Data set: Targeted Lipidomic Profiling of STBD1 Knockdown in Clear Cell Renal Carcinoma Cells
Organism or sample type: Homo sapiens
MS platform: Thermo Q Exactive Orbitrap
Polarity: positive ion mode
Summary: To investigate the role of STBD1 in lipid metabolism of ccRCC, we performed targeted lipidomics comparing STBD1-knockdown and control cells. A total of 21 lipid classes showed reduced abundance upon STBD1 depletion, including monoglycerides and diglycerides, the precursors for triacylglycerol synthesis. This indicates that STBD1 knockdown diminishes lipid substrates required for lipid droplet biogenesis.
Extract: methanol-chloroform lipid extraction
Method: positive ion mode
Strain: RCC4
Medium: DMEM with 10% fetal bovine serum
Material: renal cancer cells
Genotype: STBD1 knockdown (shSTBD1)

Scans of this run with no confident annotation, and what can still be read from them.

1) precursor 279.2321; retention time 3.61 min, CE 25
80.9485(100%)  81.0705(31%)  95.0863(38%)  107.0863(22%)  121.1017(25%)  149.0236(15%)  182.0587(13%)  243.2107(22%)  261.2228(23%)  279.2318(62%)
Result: The ion is C18H31O2+. The spectrum may be mixed.

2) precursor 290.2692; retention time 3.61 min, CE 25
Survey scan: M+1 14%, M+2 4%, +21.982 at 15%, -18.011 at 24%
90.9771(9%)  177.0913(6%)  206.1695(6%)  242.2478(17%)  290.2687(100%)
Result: Tentative composition C16H36NO3+. This scan alone may not settle the call.

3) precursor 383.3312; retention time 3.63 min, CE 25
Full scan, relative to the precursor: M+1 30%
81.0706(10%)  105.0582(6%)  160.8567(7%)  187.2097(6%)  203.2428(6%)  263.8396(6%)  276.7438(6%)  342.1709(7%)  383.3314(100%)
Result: Tentative composition C27H43O+. This scan alone may not settle the call.

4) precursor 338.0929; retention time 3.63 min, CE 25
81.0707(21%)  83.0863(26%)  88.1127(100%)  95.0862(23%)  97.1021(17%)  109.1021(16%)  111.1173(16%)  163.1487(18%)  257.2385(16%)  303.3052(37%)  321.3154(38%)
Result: Small ions: 111.1173 C8H15+, 109.1021 C8H13+, 97.1021 C7H13+, 95.0862 C7H11+, 88.1127 C5H14N+, 83.0863 C6H11+, 81.0707 C6H9+. The spectrum may be mixed.

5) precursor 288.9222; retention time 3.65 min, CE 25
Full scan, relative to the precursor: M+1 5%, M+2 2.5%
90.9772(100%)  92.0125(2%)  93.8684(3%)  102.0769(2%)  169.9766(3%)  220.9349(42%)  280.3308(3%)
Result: Likely inorganic or metal-containing ion. (p = 0.65)

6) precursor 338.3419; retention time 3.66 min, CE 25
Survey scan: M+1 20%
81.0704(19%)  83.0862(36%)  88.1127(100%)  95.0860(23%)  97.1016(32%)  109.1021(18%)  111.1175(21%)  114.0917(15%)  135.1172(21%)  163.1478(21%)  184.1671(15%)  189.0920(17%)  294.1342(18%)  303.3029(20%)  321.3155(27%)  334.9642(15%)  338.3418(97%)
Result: Likely the lipid FA 22:1 amide (C22H43NO, [M+H]+). (p = 0.81).
Annotated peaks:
338.3418 C22H44NO+ (precursor)
135.1172 C10H15+
114.0917 C6H12NO+
111.1175 C8H15+
109.1021 C8H13+
97.1016 C7H13+
95.0860 C7H11+
88.1127 C5H14N+
83.0862 C6H11+
81.0704 C6H9+

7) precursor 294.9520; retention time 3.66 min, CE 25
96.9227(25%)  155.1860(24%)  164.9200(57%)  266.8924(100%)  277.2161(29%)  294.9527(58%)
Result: Likely inorganic or metal-containing ion. (p = 0.65) The spectrum may be mixed.

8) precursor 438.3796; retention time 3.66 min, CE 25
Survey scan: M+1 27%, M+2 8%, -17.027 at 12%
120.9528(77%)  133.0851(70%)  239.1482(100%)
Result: The ion is C23H52NO6+. This scan alone may not settle the call.

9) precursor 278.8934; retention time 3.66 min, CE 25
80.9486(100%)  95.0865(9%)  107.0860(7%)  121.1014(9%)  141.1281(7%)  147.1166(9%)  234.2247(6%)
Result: Not annotated. The spectrum may be mixed.

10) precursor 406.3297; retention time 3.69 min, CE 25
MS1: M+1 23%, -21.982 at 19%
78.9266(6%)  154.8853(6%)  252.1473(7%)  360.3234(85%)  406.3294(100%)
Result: Tentative composition C23H45NNaO3+. This scan alone may not settle the call.

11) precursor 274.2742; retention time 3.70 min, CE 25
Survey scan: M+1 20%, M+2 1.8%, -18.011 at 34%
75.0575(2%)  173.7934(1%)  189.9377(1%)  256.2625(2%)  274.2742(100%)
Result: The ion is C16H36NO2+. This scan alone may not settle the call.

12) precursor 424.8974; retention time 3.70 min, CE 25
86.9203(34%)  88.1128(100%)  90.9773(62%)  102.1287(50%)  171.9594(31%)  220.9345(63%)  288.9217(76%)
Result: Likely inorganic or metal-containing ion. (p = 0.80) The spectrum may be mixed.

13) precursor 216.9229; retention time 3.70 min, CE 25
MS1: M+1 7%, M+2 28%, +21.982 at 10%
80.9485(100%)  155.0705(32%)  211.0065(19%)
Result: Reads as salt cluster ion (C2H2O4ClNa4+). This scan alone may not settle the call. (p = 0.95)

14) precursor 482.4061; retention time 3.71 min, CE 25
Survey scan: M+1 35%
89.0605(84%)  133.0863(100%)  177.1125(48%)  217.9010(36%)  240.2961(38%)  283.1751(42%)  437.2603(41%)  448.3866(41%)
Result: C25H56NO7+; most likely C25H52O7 as [M+NH4]+. No structure assigned. Likely class: Organooxygen compounds. This scan alone may not settle the call. (p = 0.92).
Structure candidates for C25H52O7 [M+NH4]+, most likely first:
CCCCCCCCCCCCCOCCOCCOCCOCCOCCOCCO (0.30)
CCCCCCCCCCCC(C)OCCOCCOCCOCCOCCOCCO (in silico) (0.04)
CC(C)CCCCCCCCCCOCCOCCOCCOCCOCCOCCO (0.03)
none of these (0.63)

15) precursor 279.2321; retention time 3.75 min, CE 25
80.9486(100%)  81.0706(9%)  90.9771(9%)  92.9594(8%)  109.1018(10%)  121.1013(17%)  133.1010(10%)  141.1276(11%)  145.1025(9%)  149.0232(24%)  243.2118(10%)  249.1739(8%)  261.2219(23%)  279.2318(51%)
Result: The ion is C18H31O2+. This scan alone may not settle the call. The spectrum may be mixed.

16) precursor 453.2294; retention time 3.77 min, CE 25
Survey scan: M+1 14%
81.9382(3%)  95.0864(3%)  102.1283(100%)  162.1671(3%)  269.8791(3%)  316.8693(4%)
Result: Small ions: 102.1283 C6H16N+.

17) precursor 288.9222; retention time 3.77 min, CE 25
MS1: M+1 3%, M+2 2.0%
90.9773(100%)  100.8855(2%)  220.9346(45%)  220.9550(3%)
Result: Likely inorganic or metal-containing ion. (p = 0.65)

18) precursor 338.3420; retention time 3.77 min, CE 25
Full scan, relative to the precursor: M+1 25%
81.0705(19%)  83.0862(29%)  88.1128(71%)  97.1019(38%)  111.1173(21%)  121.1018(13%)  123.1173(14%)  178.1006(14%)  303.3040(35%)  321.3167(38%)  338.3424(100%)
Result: Likely the lipid FA 22:1 amide (C22H43NO, [M+H]+). (p = 0.81).
Annotated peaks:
338.3424 C22H44NO+ (precursor)
321.3167 C22H41O+ (loss of NH3)
123.1173 C9H15+
121.1018 C9H13+
111.1173 C8H15+
97.1019 C7H13+
88.1128 C5H14N+
83.0862 C6H11+
81.0705 C6H9+

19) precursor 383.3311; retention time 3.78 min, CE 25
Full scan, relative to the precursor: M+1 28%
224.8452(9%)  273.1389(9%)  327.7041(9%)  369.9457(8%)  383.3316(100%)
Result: Tentative composition C27H43O+. This scan alone may not settle the call.
